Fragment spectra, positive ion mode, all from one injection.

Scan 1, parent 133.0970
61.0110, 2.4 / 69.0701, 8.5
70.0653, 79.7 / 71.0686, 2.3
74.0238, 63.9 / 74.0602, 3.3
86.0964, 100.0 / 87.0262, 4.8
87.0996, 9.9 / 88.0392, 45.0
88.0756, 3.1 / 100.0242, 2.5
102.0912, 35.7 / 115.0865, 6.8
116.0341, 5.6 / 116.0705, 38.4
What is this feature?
The ion is C5H13N2O2+. Likely class: Carboxylic acids and derivatives. Estimated probability 1.00. Eluted at 0.3 min.
Peak assignments: 70.0653 C4H8N+ (CH5NO2 lost); 74.0238 C2H4NO2+ (C3H9N lost); 88.0392 C3H6NO2+ (C2H7N lost); 115.0865 C5H11N2O+ (H2O lost); 116.0705 C5H10NO2+ (NH3 lost)

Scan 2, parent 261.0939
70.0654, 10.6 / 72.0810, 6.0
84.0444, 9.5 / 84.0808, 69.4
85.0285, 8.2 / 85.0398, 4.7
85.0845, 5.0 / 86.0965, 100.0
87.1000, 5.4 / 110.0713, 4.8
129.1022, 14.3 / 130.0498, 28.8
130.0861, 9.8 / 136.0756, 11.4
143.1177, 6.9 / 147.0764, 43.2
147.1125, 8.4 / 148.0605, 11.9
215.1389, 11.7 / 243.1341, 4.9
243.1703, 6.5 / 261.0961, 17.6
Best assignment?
Fragments with one fitting formula: 136.0756 C8H10NO+, 130.0861 C6H12NO2+, 130.0498 C5H8NO3+, 129.1022 C6H13N2O+, 86.0965 C5H12N+, 85.0285 C4H5O2+, 84.0808 C5H10N+, 84.0444 C4H6NO+. Possible markers: 86.0965 (leucine or isoleucine immonium), 84.0808 (lysine or pipecolate immonium). Formula candidates: C7H13N6O5+ (score 0.10, explains 72%). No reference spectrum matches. Eluted at 0.4 min.

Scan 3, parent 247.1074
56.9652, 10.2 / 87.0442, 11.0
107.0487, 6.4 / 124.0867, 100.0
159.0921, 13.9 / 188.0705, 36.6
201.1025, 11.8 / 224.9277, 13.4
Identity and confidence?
The ion is C13H15N2O3+. This scan alone may not settle the call. Some main peaks are unassigned, so the spectrum may be mixed. Eluted at 3.0 min.

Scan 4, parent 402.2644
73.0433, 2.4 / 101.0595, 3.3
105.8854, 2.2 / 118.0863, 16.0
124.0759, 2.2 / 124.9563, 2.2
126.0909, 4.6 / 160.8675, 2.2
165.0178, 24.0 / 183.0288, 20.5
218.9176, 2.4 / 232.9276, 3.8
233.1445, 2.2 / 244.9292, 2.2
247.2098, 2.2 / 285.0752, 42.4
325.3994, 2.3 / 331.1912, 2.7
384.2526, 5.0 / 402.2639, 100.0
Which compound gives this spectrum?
Fragments with one fitting formula: 126.0909 C7H12NO+, 124.0759 C7H10NO+, 118.0863 C5H12NO2+, 101.0595 C5H9O2+. No formula scored well. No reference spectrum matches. Eluted at 3.2 min.

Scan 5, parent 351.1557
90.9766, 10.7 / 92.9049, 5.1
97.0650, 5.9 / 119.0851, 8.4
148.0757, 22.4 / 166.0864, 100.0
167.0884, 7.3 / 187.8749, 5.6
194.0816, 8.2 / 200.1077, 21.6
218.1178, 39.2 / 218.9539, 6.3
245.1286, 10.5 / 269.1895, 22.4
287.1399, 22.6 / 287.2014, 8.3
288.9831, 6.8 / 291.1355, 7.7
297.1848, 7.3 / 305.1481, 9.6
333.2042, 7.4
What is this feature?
Best ion formula, uncertain: C17H23N2O6+. Estimated probability 0.53. Eluted at 3.4 min.
Peak assignments: 97.0650 C6H9O+; 119.0851 C9H11+; 148.0757 C9H10NO+; 166.0864 C9H12NO2+; 194.0816 C10H12NO3+; 200.1077 C13H14NO+; 218.1178 C13H16NO2+; 245.1286 C14H17N2O2+; 287.1399 C16H19N2O3+ (CH2O2 + H2O lost)

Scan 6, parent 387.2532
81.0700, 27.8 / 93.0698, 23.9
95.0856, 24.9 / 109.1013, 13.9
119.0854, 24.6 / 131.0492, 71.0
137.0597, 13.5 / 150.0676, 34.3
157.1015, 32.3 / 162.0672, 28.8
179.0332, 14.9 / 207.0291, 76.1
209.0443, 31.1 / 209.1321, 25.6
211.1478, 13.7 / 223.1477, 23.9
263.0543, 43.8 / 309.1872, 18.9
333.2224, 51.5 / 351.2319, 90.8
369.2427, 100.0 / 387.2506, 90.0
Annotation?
Precursor loses H2O to 369.2427, 2 H2O to 351.2319, 3 H2O to 333.2224. Fragments with one fitting formula: 157.1015 C12H13+, 137.0597 C8H9O2+, 119.0854 C9H11+, 109.1013 C8H13+, 95.0856 C7H11+, 93.0698 C7H9+, 81.0700 C6H9+. No formula scored well. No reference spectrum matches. Eluted at 3.9 min.

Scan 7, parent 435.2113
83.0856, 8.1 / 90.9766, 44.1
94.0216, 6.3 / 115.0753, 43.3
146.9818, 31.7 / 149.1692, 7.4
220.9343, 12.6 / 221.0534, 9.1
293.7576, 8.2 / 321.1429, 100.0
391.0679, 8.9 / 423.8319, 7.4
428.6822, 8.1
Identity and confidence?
Fragments with one fitting formula: 115.0753 C6H11O2+, 83.0856 C6H11+. No formula scored well. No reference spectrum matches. Eluted at 6.2 min.

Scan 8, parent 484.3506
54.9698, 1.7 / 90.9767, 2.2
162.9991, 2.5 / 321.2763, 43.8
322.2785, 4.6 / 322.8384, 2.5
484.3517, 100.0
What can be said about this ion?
Best ion formula, uncertain: C25H52NNaO4P+. This scan alone may not settle the call. Eluted at 7.7 min.

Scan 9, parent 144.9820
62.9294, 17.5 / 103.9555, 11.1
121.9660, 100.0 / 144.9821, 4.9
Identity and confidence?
Reads as inorganic or metal-containing ion. Estimated probability 0.80. Eluted at 9.0 min.

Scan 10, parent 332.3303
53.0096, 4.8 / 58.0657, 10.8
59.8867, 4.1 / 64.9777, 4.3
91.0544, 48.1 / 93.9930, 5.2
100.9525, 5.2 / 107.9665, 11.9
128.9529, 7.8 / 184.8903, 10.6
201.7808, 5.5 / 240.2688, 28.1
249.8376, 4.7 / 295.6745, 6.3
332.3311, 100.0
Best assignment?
Likely Benzyl-dimethyl-tetradecylammonium, CCCCCCCCCCCCCC[N+](C)(C)Cc1ccccc1 or a close isomer (C23H42N, [M]+). Likely class: Benzene and substituted derivatives. Estimated probability 0.82. Eluted at 9.4 min.
Peak assignments: 58.0657 C3H8N+; 91.0544 C7H7+; 240.2688 C16H34N+ (C7H8 lost); 332.3311 C23H42N+ (precursor)
Chance of each structure for C23H42N [M]+: Benzyl-dimethyl-tetradecylammonium, CCCCCCCCCCCCCC[N+](C)(C)Cc1ccccc1: 0.34; not listed: 0.66

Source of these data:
Organism or sample type: Mus musculus
Instrument: Q Exactive
Preparation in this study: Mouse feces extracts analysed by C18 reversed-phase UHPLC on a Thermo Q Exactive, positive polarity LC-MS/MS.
Genotype: Fpr1 knockout
Material: feces
Medium: high-fat diet
Dataset: SEED - Fpr1
